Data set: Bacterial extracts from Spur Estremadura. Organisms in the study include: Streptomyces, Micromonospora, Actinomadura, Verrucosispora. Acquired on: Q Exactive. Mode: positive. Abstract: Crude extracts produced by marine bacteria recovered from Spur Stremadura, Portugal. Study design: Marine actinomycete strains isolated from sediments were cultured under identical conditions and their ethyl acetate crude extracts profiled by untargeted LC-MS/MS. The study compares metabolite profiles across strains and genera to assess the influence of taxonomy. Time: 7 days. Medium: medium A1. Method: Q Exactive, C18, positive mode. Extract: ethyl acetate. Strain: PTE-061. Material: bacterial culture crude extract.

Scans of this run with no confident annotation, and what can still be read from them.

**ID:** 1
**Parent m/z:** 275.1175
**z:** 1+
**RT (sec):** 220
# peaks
(97.0649 6)
(107.0495 149) [C7H7O+]
(130.0654 31) [C9H8N+]
(140.0704 10)
(144.0808 10)
(146.0599 7)
(154.0652 13) [C11H8N+]
(158.0603 6)
(162.0548 17)
(169.0759 252) [C11H9N2+]
(172.0755 18) [C11H10NO+]
(181.0759 257) [C12H9N2+ loss of C6H6O]
(190.0863 21)
(210.9497 12)
(212.1647 17)
(216.1018 28)
(229.0958 5)
(230.0468 34)
(257.0921 10)
(257.1282 10)
(258.0413 30)
(275.1175 999) [C18H15N2O+ precursor]
-> Likely formula C18H14N2O ([M+H]+, ion C18H15N2O+).
Possible structures for C18H14N2O [M+H]+ (probability): 4-[(2-hydroxyphenyl)methylamino]naphthalene-1-carbonitrile, N#Cc1ccc(NCc2ccccc2O)c2ccccc12 0.08; Marinoquinoline D, Oc1ccc(Cc2nc3ccccc3c3cc[nH]c23)cc1 0.07; not listed 0.85

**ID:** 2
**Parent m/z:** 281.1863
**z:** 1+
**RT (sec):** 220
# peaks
(82.9455 15)
(91.0546 63) [C7H7+]
(108.0485 11)
(120.0812 27)
(129.0695 14)
(131.0855 103) [C10H11+]
(132.0889 30)
(144.0802 15)
(147.0916 21)
(158.0963 30)
(159.0804 46)
(162.0908 19)
(163.0946 15)
(164.1066 12)
(176.1069 999) [C11H14NO+]
(177.0901 15)
(191.0377 79)
(194.1176 26)
(200.1071 18)
(205.1057 15)
(206.1176 11)
(209.0486 33)
(215.0993 14)
(216.1386 15)
(217.1418 121)
(218.1175 854) [C13H16NO2+ loss of C2H9NO]
(219.0921 16)
(235.0629 17)
(236.1277 205) [C13H18NO3+ loss of C2H7N]
(237.9063 12)
(253.0762 17)
(263.0812 60)
(264.0751 13)
(265.0971 10)
-> Ion formula probably C15H25N2O3+.

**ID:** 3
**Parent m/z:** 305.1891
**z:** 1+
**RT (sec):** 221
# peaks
(81.0704 90) [C6H9+]
(85.0655 31)
(90.0382 16)
(90.9772 33)
(98.0968 440) [C6H12N+]
(99.0812 14)
(106.0325 36)
(114.0920 13)
(116.1072 181) [C6H14NO+]
(118.0323 51) [C4H8NOS+]
(120.0483 11)
(137.0598 24)
(141.0548 27)
(169.0762 24)
(180.8888 16)
(182.1539 51) [C11H20NO+]
(186.0947 343) [C9H16NOS+]
(197.8911 31)
(199.1807 22)
(200.1648 13)
(203.1212 220) [C9H19N2OS+]
(204.1051 84) [C9H18NO2S+]
(208.8829 32)
(209.8836 38)
(215.9009 19)
(221.1317 191) [C9H21N2O2S+ loss of C5H8O]
(226.8936 52)
(227.8944 48)
(235.8704 13)
(249.1097 14)
(253.8805 101)
(263.8995 52)
(276.8961 21)
(281.8707 42)
(287.1784 999) [C14H27N2O2S+ loss of H2O]
(305.1889 160) [C14H29N2O3S+ precursor]
-> Likely formula C14H28N2O3S ([M+H]+, ion C14H29N2O3S+).

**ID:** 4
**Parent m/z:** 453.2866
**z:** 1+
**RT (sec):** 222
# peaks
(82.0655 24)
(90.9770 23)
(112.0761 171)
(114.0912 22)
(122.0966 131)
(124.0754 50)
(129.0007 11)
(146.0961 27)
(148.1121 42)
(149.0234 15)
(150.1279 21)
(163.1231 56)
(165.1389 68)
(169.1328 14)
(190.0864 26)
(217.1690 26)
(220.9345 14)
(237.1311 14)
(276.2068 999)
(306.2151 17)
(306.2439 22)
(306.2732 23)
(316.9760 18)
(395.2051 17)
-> Fragments with one fitting formula: 165.1389 C10H17N2+, 163.1231 C10H15N2+, 122.0966 C8H12N+, 112.0761 C6H10NO+. Formula candidates: C26H37N4O3+ 0.18. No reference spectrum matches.

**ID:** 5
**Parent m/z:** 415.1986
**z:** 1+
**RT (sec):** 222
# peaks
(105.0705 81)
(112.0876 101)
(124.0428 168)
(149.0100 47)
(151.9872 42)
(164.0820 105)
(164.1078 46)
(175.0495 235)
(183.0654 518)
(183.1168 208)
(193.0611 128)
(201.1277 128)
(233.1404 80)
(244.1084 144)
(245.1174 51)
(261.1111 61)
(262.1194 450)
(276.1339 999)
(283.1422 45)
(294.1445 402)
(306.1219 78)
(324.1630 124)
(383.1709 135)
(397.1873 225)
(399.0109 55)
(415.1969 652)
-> Losses from the precursor: H2O to 397.1873. Fragments with one fitting formula: 105.0705 C8H9+. Formula candidates: C21H27N4O5+ 0.16. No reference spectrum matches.

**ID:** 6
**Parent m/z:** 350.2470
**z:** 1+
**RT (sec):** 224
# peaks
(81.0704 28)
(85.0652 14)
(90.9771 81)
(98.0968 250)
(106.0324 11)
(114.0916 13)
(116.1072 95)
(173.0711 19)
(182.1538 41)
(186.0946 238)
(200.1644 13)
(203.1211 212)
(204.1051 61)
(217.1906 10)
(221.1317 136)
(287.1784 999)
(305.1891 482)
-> Losses from the precursor: C2H7N to 305.1891. Formula candidates: C24H32NO+ 0.70. If right, neutral C24H31NO, [M+H]+. Under C24H32NO+: assigned ions: 305.1891 C22H25O+, 287.1784 C22H23+, 221.1317 C17H17+, 182.1538 C11H20NO+, 116.1072 C6H14NO+, 98.0968 C6H12N+. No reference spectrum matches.

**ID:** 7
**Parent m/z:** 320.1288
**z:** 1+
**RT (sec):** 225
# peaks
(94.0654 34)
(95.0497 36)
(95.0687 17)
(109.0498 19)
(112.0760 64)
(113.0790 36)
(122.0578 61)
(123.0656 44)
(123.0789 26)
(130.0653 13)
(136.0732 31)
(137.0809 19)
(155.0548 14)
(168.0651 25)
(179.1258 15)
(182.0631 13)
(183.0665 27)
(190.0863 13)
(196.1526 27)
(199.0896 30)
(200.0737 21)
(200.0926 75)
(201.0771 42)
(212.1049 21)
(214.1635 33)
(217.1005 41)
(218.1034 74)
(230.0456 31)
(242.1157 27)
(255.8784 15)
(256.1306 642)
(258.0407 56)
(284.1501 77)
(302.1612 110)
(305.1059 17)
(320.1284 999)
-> Fragments with one fitting formula: 112.0760 C6H10NO+, 95.0497 C6H7O+, 94.0654 C6H8N+. Formula: undetermined. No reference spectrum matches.

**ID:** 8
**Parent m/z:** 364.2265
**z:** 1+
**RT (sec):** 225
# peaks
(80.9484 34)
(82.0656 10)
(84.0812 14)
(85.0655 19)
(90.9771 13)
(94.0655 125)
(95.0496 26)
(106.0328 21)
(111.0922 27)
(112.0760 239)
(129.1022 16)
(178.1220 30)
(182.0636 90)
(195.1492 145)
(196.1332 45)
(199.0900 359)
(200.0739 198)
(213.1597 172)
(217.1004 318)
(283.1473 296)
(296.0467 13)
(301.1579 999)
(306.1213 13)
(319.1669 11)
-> Fragments with one fitting formula: 112.0760 C6H10NO+, 94.0655 C6H8N+. Formula candidates: C16H34N3O4S+ 0.12. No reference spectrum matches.

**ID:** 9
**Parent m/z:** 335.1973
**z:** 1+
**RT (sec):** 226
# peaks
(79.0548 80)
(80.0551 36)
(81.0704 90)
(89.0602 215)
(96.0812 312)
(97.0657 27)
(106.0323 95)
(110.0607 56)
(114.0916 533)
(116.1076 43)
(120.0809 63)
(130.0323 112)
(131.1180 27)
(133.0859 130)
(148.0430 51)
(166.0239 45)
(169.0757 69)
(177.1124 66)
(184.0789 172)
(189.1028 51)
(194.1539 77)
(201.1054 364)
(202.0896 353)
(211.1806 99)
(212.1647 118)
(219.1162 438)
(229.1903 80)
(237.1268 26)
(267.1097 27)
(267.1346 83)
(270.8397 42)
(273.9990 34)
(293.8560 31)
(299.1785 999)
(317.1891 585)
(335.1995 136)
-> Fragments with one fitting formula: 133.0859 C6H13O3+, 120.0809 C8H10N+, 114.0916 C6H12NO+, 110.0607 C6H8NO+, 96.0812 C6H10N+, 89.0602 C4H9O2+, 81.0704 C6H9+, 79.0548 C6H7+. Formula: undetermined. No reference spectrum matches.

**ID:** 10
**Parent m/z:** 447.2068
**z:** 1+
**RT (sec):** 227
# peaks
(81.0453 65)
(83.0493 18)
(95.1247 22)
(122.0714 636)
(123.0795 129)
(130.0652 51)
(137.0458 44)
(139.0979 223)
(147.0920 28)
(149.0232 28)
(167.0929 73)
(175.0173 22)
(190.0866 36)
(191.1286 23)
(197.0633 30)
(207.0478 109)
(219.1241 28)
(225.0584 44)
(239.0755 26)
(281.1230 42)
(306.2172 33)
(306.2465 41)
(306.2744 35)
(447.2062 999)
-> Fragments with one fitting formula: 167.0929 C7H11N4O+, 139.0979 C6H11N4+, 137.0458 C5H5N4O+, 130.0652 C9H8N+, 122.0714 C6H8N3+, 81.0453 C4H5N2+. Formula candidates: C22H31N4O4S+ 0.12. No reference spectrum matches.

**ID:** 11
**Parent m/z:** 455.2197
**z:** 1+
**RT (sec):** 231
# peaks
(121.0650 17)
(131.0856 41) [C10H11+]
(147.0916 122) [C9H11N2+]
(159.0801 11)
(160.0992 22)
(232.1204 18)
(239.0789 94)
(323.1751 999) [C20H23N2O2+]
(455.2173 105) [C25H31N2O6+ precursor]
-> Ion formula probably C25H31N2O6+.

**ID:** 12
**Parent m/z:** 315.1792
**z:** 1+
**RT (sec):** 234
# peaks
(75.0269 36)
(82.0656 21)
(85.0653 38)
(94.0656 75) [C6H8N+]
(95.0494 22)
(105.0338 46) [C7H5O+]
(111.0919 33)
(112.0760 205) [C6H10NO+]
(121.0648 29)
(129.1023 32)
(130.0650 33)
(144.0446 45) [C9H6NO+]
(156.1743 21)
(166.1338 90) [C9H16N3+]
(170.0448 34)
(178.1223 55) [C11H16NO+]
(194.1288 999) [C10H16N3O+]
(195.0913 40)
(195.1489 152) [C11H19N2O+]
(196.1335 105) [C11H18NO2+]
(213.1058 25)
(213.1597 350) [C11H21N2O2+]
(214.0885 24)
(231.1156 27)
(255.1130 34)
(269.1472 38)
(274.0677 24)
(274.1045 72)
(279.2063 131)
(283.1068 41)
(297.1655 22)
(297.2172 153)
(306.2104 21)
(306.2390 32)
(306.2681 21)
(315.1801 234) [C15H24N4NaO2+ precursor]
-> Ion formula probably C15H24N4NaO2+.

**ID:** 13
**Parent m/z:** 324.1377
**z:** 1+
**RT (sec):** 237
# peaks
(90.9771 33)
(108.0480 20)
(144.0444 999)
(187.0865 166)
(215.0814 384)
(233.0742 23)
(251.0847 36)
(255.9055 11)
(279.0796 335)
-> Losses from the precursor: C2H7N to 279.0796. Formula candidates: C15H22N3O3S+ 0.65. If right, neutral C15H21N3O3S, [M+H]+. Under C15H22N3O3S+: fragments: 279.0796 C13H15N2O3S+, 215.0814 C12H11N2O2+, 187.0865 C11H11N2O+, 144.0444 C9H6NO+. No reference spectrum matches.

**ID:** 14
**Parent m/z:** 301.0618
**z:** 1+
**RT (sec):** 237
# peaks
(89.1079 13)
(91.0548 16) [C7H7+]
(98.0605 26) [C5H8NO+]
(105.0668 13)
(110.0967 44) [C7H12N+]
(112.0762 17) [C6H10NO+]
(113.0349 69) [C4H5N2O2+]
(130.0652 130) [C9H8N+]
(136.0756 24) [C8H10NO+]
(138.0910 12)
(169.0968 51)
(181.0497 208) [C10H8NNaO+•]
(194.0582 27) [C11H9NNaO+]
(195.0655 51) [C11H10NNaO+•]
(202.9982 16)
(209.0682 95) [C11H10N2NaO+ loss of C2H4O2S]
(210.0760 105) [C11H11N2NaO+•]
(213.0396 34)
(216.1021 39) [C13H14NO2+ loss of NNaOS]
(220.0037 13)
(221.0075 15)
(236.8767 11)
(237.0635 377) [C12H10N2NaO2+ loss of CH4OS]
(238.0704 46) [C12H11N2NaO2+•]
(241.1336 15)
(254.8863 15)
(270.0612 16)
(283.1457 59)
(284.1387 56)
(292.8715 11)
(301.0616 999) [C13H14N2NaO3S+ precursor]
-> Likely formula C13H14N2O3S ([M+Na]+, ion C13H14N2NaO3S+). This ion alone may not settle the call.

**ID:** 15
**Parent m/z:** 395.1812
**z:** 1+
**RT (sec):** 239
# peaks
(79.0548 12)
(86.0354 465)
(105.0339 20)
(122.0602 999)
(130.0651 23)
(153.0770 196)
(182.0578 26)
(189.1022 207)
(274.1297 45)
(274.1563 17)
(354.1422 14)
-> Fragments with one fitting formula: 153.0770 C6H9N4O+, 122.0602 C7H8NO+. Formula: undetermined. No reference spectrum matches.
